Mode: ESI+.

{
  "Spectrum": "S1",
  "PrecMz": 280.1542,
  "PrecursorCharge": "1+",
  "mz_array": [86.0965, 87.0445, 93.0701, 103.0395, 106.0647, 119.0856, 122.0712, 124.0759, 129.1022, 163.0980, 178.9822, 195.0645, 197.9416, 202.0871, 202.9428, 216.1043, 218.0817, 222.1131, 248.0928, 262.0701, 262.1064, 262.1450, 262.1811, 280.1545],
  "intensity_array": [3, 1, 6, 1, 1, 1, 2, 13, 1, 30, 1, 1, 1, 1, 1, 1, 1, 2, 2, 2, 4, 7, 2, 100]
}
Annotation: Best ion formula, uncertain: C15H22NO4+. This scan alone may not settle the call. Observed at 2.7 min.

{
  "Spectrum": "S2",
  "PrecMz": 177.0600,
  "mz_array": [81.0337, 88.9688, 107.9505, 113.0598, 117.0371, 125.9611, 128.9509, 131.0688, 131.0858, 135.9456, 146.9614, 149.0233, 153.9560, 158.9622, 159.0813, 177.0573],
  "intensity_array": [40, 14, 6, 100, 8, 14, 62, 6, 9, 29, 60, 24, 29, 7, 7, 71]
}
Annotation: Fragments with one fitting formula: 131.0858 C10H11+, 113.0598 C6H9O2+. Observed at 2.5 min.

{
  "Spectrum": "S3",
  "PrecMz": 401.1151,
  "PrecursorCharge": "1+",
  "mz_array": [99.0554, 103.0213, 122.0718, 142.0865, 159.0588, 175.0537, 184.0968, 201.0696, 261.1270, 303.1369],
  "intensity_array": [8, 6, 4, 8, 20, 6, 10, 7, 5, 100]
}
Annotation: [M+H]+ of C13H25N2O8PS, probably S-acetylphosphopantotheine, CC(=O)SCCNC(=O)CCNC(=O)C(O)C(C)(C)COP(=O)(O)O. Likely class: Carboxylic acids and derivatives. Observed at 2.6 min.
Ranked candidates for C13H25N2O8PS [M+H]+: 0.70 S-acetylphosphopantotheine, CC(=O)SCCNC(=O)CCNC(=O)C(O)C(C)(C)COP(=O)(O)O; 0.30 other
Annotated peaks: 303.1369 C13H23N2O4S+ (piece *CC(C)(C)C(O)C(=O)NCCC(=O)NCCSC(C)=O); 261.1270 C11H21N2O3S+; 201.0696 C8H13N2O2S+; 184.0968 C9H14NO3+; 175.0537 C6H11N2O2S+; 159.0588 C6H11N2OS+; 142.0865 C7H12NO2+; 103.0213 C4H7OS+ (piece *CCSC(C)=O); 99.0554 C4H7N2O+

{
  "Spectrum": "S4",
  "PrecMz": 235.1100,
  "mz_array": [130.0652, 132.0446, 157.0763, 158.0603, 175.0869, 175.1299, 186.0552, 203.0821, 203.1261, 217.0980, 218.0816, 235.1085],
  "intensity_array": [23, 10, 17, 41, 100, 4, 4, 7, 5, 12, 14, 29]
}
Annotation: Ion C12H15N2O3+, likely [M+H]+ of C12H14N2O3; structure open. Observed at 2.7 min.
Annotated peaks: 235.1085 C12H15N2O3+ (precursor); 218.0816 C12H12NO3+ loss of NH3; 217.0980 C12H13N2O2+ loss of H2O; 203.0821 C11H11N2O2+ loss of CH4O; 186.0552 C11H8NO2+ loss of CH7NO; 175.0869 C10H11N2O+ loss of C2H4O2; 158.0603 C10H8NO+ loss of C2H7NO2; 157.0763 C10H9N2+ loss of C2H6O3; 132.0446 C8H6NO+; 130.0652 C9H8N+

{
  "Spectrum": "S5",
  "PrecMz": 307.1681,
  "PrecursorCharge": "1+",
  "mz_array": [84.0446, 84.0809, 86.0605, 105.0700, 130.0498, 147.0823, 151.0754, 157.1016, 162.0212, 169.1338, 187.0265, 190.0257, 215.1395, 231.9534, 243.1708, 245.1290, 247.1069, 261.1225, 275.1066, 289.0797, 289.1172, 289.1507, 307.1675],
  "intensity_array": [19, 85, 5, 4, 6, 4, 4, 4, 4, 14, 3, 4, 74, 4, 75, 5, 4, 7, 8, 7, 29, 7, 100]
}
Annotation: Fragments with one fitting formula: 169.1338 C9H17N2O+, 130.0498 C5H8NO3+, 86.0605 C4H8NO+, 84.0809 C5H10N+, 84.0446 C4H6NO+. Often a marker: 84.0809 (lysine or pipecolate immonium), 84.0446 (glutamate or glutamine fragment); isomers are possible. Tentative formulas, best first: C13H27N2O4S+ (63% of fragment height). Observed at 2.6 min.

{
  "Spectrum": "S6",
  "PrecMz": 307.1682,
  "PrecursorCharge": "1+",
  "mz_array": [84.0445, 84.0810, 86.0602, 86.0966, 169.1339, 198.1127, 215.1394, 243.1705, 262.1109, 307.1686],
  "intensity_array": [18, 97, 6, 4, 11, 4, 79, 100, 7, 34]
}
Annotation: Fragments with one fitting formula: 169.1339 C9H17N2O+, 86.0602 C4H8NO+, 84.0810 C5H10N+, 84.0445 C4H6NO+. Often a marker: 84.0810 (lysine or pipecolate immonium), 84.0445 (glutamate or glutamine fragment); isomers are possible. Tentative formulas, best first: C13H27N2O4S+ (91% of fragment height). Observed at 2.4 min.

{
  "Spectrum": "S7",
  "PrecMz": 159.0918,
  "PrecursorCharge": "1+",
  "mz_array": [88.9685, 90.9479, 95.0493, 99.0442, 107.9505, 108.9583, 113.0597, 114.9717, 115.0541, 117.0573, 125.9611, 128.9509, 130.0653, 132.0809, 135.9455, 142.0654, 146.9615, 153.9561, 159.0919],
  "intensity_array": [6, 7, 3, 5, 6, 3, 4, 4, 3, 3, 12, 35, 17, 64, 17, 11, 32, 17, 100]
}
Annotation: Ion formula C10H11N2+; adduct and structure open. Observed at 2.5 min.

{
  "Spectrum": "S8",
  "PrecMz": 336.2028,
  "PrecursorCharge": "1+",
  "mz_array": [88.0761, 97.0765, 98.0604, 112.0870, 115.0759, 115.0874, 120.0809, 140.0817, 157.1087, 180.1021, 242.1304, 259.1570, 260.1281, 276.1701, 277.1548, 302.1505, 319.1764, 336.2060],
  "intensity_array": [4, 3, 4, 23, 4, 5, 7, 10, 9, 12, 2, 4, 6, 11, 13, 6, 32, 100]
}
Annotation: Neutral losses: NH3 to 319.1764. Tentative formulas, best first: C16H26N5O3+ (84% of fragment height). If right, neutral C16H25N5O3, [M+H]+. If C16H26N5O3+: peaks explained: 319.1764 C16H23N4O3+, 277.1548 C15H21N2O3+, 276.1701 C15H22N3O2+, 180.1021 C10H14NO2+, 157.1087 C6H13N4O+, 140.0817 C6H10N3O+, 120.0809 C8H10N+, 115.0874 C5H11N2O+, 115.0759 C6H11O2+, 112.0870 C5H10N3+, 98.0604 C5H8NO+, 97.0765 C5H9N2+, 88.0761 C4H10NO+. Observed at 2.7 min.

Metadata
Sample origin: Pseudo-nitzschia galaxiae
Instrument: Q-Exactive
Extract: unfiltered
Material: culture dissolved organic matter
Study: Pseudonitzschia Metabolomes
